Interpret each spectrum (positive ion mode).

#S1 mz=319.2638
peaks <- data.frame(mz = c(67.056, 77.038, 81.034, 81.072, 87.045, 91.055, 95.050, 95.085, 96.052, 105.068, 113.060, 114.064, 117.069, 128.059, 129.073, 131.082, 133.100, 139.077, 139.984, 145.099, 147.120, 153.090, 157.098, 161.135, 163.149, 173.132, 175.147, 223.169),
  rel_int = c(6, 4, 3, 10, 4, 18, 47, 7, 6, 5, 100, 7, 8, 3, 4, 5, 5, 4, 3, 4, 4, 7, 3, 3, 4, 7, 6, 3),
  ann = c(NA, "C6H5+", NA, NA, "C4H7O2+", "C7H7+", NA, "C7H11+", NA, NA, "C6H9O2+", NA, "C9H9+", NA, NA, NA, "C10H13+ (C11H22O2 lost)", NA, NA, NA, NA, NA, NA, NA, NA, "C13H17+ (C8H18O2 lost)", NA, NA))
Annotation: Ion formula C21H35O2+; adduct and structure open. A better scan would help confirm this. RT 5.7 min.

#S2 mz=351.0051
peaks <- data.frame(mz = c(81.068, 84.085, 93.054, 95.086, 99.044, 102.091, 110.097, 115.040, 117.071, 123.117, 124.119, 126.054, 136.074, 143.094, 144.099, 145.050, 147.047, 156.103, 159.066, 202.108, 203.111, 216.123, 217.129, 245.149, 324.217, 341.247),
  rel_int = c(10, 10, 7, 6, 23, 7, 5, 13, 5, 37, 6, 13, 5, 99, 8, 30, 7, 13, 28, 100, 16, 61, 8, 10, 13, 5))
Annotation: Low-mass fragments fit 145.050 C6H9O4+, 123.117 C9H15+, 115.040 C5H7O3+, 110.097 C7H12N+, 102.091 C5H12NO+, 99.044 C5H7O2+. No confident formula. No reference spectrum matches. RT 2.5 min.

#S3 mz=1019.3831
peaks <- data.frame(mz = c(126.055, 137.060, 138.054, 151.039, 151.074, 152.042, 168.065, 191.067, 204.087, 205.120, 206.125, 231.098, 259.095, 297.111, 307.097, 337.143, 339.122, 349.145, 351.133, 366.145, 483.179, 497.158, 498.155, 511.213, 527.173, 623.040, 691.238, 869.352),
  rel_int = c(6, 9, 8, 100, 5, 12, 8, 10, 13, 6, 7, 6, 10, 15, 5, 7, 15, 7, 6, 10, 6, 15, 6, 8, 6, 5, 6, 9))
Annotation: Low-mass fragments fit 168.065 C8H10NO3+, 126.055 C6H8NO2+. No confident formula. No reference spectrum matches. RT 4.7 min.

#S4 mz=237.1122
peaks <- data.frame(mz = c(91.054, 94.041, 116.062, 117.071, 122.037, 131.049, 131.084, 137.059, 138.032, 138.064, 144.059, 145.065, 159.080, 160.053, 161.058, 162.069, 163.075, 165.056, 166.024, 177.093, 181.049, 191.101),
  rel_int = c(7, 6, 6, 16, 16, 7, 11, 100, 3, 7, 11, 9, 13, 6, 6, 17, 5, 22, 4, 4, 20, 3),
  ann = c("C7H7+ (C6H10O4 lost)", NA, NA, "C9H9+ (C4H8O4 lost)", "C7H6O2+•", "C9H7O+ (C4H10O3 lost)", NA, "C8H9O2+ (C5H8O2 lost)", NA, NA, NA, "C10H9O+ (C3H8O3 lost)", "C11H11O+ (C2H6O3 lost)", NA, NA, NA, NA, "C9H9O3+ (C4H8O lost)", NA, NA, "C9H9O4+ (C4H8 lost)", NA))
Annotation: Ion C13H17O4+, likely [M+H]+ of C13H16O4; structure open. RT 2.9 min.

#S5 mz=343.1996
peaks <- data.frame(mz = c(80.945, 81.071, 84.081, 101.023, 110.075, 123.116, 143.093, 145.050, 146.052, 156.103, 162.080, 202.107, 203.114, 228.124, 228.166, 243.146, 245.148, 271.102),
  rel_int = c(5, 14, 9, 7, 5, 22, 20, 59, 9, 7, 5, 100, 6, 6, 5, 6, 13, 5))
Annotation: Low-mass fragments fit 143.093 C5H11N4O+, 101.023 C4H5O3+, 84.081 C5H10N+. No confident formula. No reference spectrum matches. RT 2.5 min.

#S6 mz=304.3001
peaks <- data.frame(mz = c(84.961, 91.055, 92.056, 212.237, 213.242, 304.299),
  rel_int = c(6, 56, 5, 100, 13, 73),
  ann = c(NA, NA, NA, "C14H30N+ (C7H8 lost)", NA, "C21H38N+ (precursor)"))
Annotation: [M]+ of C21H38N; probably Benzododecinium, CCCCCCCCCCCC[N+](C)(C)Cc1ccccc1 or a near isomer. Likely class: Benzene and substituted derivatives. A better scan would help confirm this. RT 4.9 min.
Ranked candidates for C21H38N [M]+: Benzododecinium, CCCCCCCCCCCC[N+](C)(C)Cc1ccccc1, p=0.90; not listed, p=0.10

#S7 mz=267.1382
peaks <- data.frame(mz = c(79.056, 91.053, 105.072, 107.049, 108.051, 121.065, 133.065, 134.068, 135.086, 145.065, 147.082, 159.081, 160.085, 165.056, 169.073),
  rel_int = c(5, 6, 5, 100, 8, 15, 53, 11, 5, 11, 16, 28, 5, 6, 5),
  ann = c(NA, "C7H7+ (C11H12O2 lost)", NA, "C7H7O+ (C11H12O lost)", NA, "C8H9O+ (C10H10O lost)", "C9H9O+ (C9H10O lost)", NA, NA, "C10H9O+ (C8H10O lost)", NA, "C11H11O+ (C7H8O lost)", NA, NA, NA))
Annotation: Ion C18H19O2+, likely [M+H]+ of C18H18O2; structure open. RT 2.9 min.
Ranked candidates for C18H18O2 [M+H]+: 4b,5,6,10b,11,12-hexahydrochrysene-2,8-diol, Oc1ccc2c(c1)CCC1c3ccc(O)cc3CCC21, p=0.08; Oc1ccc2c(c1)CCC1(C2)Cc2ccc(O)cc2C1, p=0.05; Oc1ccc2c(c1)CC1(CC2)Cc2ccc(O)cc2C1, p=0.04; not listed, p=0.83

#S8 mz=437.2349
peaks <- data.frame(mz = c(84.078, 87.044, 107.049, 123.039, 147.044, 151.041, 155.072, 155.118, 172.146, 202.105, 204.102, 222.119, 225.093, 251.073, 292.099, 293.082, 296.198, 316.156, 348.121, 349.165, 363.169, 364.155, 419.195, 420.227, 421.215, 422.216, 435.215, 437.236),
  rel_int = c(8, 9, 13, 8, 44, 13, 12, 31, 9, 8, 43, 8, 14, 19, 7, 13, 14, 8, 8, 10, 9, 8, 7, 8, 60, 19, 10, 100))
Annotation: Low-mass fragments fit 155.118 C8H15N2O+, 107.049 C7H7O+, 87.044 C4H7O2+. No confident formula. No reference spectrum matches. RT 2.5 min.

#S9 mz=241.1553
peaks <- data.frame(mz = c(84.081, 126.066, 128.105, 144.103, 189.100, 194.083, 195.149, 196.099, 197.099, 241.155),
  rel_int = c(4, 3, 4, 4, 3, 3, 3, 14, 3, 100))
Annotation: Precursor loses CH2O2 to 195.149. Low-mass fragments fit 144.103 C7H14NO2+, 84.081 C5H10N+. Possible markers: 84.081 (lysine or pipecolate immonium). No confident formula. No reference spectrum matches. RT 0.4 min.

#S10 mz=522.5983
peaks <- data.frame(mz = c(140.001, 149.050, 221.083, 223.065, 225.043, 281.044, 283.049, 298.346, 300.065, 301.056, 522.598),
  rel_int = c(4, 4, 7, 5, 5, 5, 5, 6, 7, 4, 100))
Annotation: Ion formula probably C36H76N+. A better scan would help confirm this. RT 9.8 min.
